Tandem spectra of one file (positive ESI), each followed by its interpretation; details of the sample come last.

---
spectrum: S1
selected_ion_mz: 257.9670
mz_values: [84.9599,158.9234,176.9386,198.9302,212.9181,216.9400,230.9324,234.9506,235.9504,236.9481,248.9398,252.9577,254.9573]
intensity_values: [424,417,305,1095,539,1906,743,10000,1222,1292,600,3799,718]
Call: Reads as inorganic or metal-containing ion. RT 225 s.

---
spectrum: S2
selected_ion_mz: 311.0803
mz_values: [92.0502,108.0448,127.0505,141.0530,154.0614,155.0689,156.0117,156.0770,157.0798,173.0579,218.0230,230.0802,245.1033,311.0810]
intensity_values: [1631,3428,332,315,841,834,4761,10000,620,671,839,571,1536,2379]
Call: Likely Sulfadimethoxine, COc1cc(NS(=O)(=O)c2ccc(N)cc2)nc(OC)n1 (C12H14N4O4S, [M+H]+). Class: Benzene and substituted derivatives. RT 229 s.
Annotated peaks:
  311.0810 precursor
  245.1033 C12H13N4O2+
  218.0230 C6H8N3O4S+ (*S(=O)(=O)Nc1cc(OC)nc(OC)n1)
  156.0770 C6H10N3O2+ (*Nc1cc(OC)nc(OC)n1)
  156.0117 C6H6NO2S+ (*S(=O)(=O)c1ccc(N)cc1)
  154.0614 C6H8N3O2+ (*Nc1cc(OC)nc(OC)n1)
  108.0448 C6H6NO+
  92.0502 C6H6N+ (*c1ccc(N)cc1)
Ranked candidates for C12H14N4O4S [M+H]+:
  Sulfadimethoxine, COc1cc(NS(=O)(=O)c2ccc(N)cc2)nc(OC)n1 (0.79)
  sulphamoprine, COc1cc(OC)nc(NS(=O)(=O)c2ccc(N)cc2)n1 (0.09)
  Sulfadoxine, COc1ncnc(NS(=O)(=O)c2ccc(N)cc2)c1OC (0.05)
  something else (0.07)

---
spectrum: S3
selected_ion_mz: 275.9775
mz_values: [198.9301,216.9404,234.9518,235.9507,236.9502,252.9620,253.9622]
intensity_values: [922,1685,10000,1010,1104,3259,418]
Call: Reads as inorganic or metal-containing ion. RT 233 s.

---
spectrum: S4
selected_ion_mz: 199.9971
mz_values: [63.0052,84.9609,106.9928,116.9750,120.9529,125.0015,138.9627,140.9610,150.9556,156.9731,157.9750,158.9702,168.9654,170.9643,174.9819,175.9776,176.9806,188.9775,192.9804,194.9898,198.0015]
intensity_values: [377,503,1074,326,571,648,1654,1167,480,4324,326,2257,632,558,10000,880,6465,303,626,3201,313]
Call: Reads as inorganic or metal-containing ion. RT 240 s.

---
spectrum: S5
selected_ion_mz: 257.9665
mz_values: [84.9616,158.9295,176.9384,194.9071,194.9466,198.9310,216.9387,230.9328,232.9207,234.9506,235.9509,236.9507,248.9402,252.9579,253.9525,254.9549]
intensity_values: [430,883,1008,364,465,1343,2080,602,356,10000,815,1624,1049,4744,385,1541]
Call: Reads as inorganic or metal-containing ion. RT 256 s.

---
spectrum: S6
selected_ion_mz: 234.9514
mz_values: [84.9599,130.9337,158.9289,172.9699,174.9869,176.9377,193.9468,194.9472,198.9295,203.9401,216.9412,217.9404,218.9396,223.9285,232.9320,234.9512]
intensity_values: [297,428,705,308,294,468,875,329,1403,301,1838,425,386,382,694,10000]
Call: Reads as inorganic or metal-containing ion. RT 226 s.

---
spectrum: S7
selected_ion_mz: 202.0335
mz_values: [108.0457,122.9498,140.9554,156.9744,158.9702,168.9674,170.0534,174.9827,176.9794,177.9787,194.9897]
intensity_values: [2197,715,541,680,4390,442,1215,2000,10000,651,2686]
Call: Reads as inorganic or metal-containing ion. RT 231 s.

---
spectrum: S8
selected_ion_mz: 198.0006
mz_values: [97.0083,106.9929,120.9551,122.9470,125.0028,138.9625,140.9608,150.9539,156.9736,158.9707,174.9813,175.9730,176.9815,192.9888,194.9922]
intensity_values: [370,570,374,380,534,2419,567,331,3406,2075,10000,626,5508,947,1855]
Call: Reads as inorganic or metal-containing ion. RT 232 s.

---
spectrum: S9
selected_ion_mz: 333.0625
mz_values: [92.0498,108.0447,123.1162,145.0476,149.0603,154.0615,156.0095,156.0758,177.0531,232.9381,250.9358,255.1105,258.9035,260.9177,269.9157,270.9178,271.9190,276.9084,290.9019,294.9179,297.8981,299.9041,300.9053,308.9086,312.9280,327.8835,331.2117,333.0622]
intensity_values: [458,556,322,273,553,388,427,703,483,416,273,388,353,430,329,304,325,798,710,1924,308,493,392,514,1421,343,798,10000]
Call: The ion is C12H14N4NaO4S+. This ion alone may not settle the call. RT 232 s.

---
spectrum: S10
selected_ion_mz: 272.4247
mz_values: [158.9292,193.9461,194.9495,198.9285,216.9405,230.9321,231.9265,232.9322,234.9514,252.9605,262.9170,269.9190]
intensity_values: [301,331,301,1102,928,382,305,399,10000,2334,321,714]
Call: Reads as inorganic or metal-containing ion. RT 227 s.

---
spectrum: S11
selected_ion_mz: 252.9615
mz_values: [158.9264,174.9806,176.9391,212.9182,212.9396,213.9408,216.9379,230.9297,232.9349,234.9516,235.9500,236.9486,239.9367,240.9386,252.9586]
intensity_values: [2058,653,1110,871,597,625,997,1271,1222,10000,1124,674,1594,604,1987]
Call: Reads as inorganic or metal-containing ion. RT 250 s.

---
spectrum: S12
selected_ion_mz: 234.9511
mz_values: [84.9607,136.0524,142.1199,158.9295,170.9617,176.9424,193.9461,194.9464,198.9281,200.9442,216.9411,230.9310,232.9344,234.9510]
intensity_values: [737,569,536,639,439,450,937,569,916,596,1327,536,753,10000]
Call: Reads as inorganic or metal-containing ion. RT 257 s.

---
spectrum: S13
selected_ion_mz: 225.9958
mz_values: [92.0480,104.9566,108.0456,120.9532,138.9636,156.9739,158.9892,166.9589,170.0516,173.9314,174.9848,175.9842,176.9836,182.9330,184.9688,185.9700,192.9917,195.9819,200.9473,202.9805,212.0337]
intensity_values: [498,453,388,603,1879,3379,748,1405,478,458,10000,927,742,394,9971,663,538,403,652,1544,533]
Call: Reads as inorganic or metal-containing ion. RT 229 s.

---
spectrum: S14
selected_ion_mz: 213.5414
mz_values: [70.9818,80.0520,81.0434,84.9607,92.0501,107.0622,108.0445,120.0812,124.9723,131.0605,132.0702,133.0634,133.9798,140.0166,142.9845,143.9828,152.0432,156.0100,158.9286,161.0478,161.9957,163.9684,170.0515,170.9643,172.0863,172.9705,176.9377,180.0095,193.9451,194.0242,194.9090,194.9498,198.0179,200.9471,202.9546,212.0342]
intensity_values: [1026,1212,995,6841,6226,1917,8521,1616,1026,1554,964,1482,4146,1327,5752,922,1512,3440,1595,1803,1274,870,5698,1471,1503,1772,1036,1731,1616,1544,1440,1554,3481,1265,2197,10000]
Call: Formula: undetermined. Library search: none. RT 231 s.

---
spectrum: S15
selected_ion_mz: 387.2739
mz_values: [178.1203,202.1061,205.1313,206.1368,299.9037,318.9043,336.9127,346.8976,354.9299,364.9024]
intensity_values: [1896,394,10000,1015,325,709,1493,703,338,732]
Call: Ion formula probably C20H36N4NaO2+. This scan alone may not settle the call. RT 221 s.
Annotated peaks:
  205.1313 C10H18N2NaO+
  178.1203 C9H17NNaO+

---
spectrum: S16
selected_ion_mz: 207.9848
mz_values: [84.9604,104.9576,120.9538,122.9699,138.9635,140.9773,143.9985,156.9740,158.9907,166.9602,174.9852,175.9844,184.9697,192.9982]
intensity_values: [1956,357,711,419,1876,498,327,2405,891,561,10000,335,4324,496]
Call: Reads as inorganic or metal-containing ion. RT 239 s.

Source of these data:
Organism or sample type: Mus musculus
Mass spectrometer: impact
Preparation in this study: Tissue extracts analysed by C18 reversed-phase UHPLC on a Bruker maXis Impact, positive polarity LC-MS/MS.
Material: cervix
Treatment: GBS colonization
Method: C18 RP-UHPLC positive maXis Impact
